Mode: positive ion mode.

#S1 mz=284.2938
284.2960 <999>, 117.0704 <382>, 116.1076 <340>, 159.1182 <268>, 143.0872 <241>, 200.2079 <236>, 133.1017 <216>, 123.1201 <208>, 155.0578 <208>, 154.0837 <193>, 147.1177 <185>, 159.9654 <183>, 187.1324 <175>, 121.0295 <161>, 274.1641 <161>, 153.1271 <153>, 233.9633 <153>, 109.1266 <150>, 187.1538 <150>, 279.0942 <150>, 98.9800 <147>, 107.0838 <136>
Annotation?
Best ion formula, uncertain: C18H38NO+. Much of the strong signal is not assigned to this ion. Retention time: 225 s.

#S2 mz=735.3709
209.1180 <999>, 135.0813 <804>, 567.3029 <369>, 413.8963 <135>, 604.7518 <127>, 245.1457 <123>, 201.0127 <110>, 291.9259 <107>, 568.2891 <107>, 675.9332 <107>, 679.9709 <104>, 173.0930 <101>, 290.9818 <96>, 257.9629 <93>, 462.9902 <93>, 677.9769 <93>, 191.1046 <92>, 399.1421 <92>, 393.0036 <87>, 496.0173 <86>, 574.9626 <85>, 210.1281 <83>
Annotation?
Best ion formula, uncertain: C42H55O11+. Estimated probability 0.57. Retention time: 308 s.
Ranked candidates for C42H54O11 [M+H]+: 15% CC(C)(c1ccc(OCC(O)CO)cc1)c1ccc(OCC(O)COC(CO)COc2ccc(C(C)(C)c3ccc(OCC(O)CO)cc3)cc2)cc1 | 85% other
Peaks: 135.0813 C9H11O+ | 209.1180 C12H17O3+ | 399.1421 C22H23O7+

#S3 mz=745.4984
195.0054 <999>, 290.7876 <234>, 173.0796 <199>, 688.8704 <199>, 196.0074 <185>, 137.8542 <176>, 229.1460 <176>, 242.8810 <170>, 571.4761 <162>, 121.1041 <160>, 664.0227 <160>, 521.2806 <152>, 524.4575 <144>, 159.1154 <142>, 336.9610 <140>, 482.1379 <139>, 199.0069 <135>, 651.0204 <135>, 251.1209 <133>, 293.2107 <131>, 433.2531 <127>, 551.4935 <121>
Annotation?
Best ion formula, uncertain: C38H75NaO10P+. Retention time: 406 s.

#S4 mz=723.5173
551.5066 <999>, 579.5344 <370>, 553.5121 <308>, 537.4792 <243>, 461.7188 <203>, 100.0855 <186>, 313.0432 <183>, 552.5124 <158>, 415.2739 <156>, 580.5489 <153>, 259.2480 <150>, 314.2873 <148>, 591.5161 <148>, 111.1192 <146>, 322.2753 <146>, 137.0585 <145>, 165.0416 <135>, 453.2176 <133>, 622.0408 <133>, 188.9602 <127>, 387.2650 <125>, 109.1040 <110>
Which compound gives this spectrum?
Best ion formula, uncertain: C38H76O10P+. Retention time: 424 s.

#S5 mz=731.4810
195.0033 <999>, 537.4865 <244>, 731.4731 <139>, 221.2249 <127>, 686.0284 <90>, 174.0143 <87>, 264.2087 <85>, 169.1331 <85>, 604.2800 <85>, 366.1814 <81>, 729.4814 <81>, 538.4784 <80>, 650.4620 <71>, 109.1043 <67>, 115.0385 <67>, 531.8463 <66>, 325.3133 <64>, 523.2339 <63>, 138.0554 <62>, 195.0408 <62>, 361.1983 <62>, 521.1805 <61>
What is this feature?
Best ion formula, uncertain: C37H73NaO10P+. Retention time: 433 s.
Peaks: 115.0385 C5H7O3+ | 731.4731 precursor

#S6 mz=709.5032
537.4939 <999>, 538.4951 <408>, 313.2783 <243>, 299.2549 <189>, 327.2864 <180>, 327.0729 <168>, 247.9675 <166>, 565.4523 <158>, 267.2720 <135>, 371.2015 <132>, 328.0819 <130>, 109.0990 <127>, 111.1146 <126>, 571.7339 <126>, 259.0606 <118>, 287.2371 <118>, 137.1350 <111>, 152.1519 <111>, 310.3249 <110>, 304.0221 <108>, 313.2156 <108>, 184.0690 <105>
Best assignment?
Best ion formula, uncertain: C37H74O10P+. Retention time: 433 s.

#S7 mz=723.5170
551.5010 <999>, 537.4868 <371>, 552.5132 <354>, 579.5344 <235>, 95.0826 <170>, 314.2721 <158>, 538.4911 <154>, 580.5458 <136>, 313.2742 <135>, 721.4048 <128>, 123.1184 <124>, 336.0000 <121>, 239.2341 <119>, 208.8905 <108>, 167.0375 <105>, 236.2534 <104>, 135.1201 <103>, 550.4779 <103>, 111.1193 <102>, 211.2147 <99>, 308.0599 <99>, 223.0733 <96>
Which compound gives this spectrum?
C38H76O10P+; most likely C38H75O10P as [M+H]+. No structure assigned. Estimated probability 0.90. Retention time: 455 s.
Peaks: 313.2742 C19H37O3+ | 537.4868 C34H65O4+ | 551.5010 C35H67O4+ | 579.5344 C37H71O4+

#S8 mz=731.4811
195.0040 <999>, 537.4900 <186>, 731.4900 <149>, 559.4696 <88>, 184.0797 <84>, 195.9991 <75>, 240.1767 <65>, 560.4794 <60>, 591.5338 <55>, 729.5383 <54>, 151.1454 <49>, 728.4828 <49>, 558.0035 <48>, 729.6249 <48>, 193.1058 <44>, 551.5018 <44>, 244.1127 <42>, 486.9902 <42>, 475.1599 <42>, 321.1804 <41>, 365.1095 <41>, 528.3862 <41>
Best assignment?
C37H73NaO10P+; most likely C37H73O10P as [M+Na]+. No structure assigned. Estimated probability 0.74. Retention time: 461 s.
Peaks: 193.1058 C8H17O5+ | 537.4900 C34H65O4+ | 591.5338 C36H72NaO4+ | 731.4900 precursor

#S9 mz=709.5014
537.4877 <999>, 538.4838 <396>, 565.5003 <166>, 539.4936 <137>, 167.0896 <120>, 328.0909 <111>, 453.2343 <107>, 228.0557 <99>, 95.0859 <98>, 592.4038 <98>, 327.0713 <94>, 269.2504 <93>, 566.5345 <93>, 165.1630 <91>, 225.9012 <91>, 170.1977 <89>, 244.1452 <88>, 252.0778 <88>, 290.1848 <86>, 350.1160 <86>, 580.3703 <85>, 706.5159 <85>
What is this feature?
C37H74O10P+; most likely C37H73O10P as [M+H]+. No structure assigned. Estimated probability 0.74. Retention time: 465 s.
Peaks: 95.0859 C7H11+ | 165.1630 C12H21+ | 167.0896 C6H15O5+ | 537.4877 C34H65O4+

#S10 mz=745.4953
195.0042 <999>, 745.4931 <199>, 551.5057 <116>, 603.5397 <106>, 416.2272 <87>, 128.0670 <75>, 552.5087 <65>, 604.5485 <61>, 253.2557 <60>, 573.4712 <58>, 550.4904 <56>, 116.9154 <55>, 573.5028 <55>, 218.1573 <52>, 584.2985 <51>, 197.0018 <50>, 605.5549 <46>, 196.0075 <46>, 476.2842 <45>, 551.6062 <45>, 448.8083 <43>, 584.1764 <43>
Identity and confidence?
C38H75NaO10P+; most likely C38H75O10P as [M+Na]+. No structure assigned. Estimated probability 0.90. Retention time: 468 s.
Peaks: 551.5057 C35H67O4+ | 745.4931 precursor

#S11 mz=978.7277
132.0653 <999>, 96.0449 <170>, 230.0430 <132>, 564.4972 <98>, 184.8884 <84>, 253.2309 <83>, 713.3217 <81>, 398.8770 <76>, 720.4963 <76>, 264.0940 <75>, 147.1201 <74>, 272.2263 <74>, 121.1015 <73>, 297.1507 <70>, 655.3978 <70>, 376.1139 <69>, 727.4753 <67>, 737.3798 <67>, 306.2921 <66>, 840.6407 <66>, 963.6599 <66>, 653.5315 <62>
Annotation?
Low-mass fragments fit 132.0653 C5H10NO3+, 121.1015 C9H13+, 96.0449 C5H6NO+. No confident formula. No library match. Retention time: 477 s.

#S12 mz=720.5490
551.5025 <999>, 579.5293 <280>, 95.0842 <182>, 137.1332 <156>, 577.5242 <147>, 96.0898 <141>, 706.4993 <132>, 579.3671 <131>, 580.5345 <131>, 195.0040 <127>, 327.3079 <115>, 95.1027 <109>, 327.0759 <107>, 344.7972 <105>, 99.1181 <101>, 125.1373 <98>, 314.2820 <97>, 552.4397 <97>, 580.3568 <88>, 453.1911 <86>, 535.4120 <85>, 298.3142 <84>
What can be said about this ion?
Best ion formula, uncertain: C39H79NO8P+. Likely class: Glycerophospholipids. Estimated probability 0.61. Retention time: 479 s.
Peaks: 95.0842 C7H11+ | 137.1332 C10H17+ | 195.0040 C5H8O6P+ | 314.2820 C22H36N+ | 535.4120 C29H60O6P+ | 551.5025 C35H67O4+ | 552.4397 C29H63NO6P+ | 579.5293 C37H71O4+

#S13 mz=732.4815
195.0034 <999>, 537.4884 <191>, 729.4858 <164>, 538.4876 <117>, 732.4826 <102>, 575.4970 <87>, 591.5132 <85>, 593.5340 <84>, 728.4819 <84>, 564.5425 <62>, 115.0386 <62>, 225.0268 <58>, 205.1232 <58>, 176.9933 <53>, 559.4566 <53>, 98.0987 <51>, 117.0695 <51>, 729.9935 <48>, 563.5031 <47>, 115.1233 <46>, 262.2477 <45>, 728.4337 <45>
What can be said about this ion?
Best ion formula, uncertain: C38H71NO10P+. This scan alone may not settle the call. Estimated probability 0.71. Retention time: 501 s.
Peaks: 115.0386 C5H7O3+ | 117.0695 C9H9+ | 176.9933 C5H6O5P+ | 195.0034 C5H8O6P+ | 205.1232 C13H17O2+ | 537.4884 C34H65O4+ | 559.4566 C32H63O7+ | 563.5031 C36H67O4+ | 732.4826 precursor

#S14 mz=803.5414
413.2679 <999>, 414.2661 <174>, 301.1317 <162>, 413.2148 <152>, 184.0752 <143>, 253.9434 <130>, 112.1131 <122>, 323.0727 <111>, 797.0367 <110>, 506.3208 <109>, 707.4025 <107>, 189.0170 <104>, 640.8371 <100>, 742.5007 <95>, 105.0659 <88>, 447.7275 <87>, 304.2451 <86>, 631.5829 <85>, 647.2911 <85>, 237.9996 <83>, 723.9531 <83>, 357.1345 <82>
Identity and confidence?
Best ion formula, uncertain: C48H76NaO8+. Estimated probability 0.60. Retention time: 508 s.
Peaks: 357.1345 C20H21O6+ | 631.5829 C45H75O+

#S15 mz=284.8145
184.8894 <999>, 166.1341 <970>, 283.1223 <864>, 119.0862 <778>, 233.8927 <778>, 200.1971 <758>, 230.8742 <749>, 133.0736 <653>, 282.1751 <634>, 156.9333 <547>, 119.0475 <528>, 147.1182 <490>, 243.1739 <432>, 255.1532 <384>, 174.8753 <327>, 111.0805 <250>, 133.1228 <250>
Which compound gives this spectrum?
No confident formula. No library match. Retention time: 510 s.

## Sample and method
MS platform: maXis
Study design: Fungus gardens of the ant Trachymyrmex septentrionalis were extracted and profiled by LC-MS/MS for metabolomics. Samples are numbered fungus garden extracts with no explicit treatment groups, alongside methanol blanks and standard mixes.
Method: C18 UHPLC, maXis Q-TOF ESI
Run type: blank
Title: 20180213 NSF FGA metadata MassIVE
Repository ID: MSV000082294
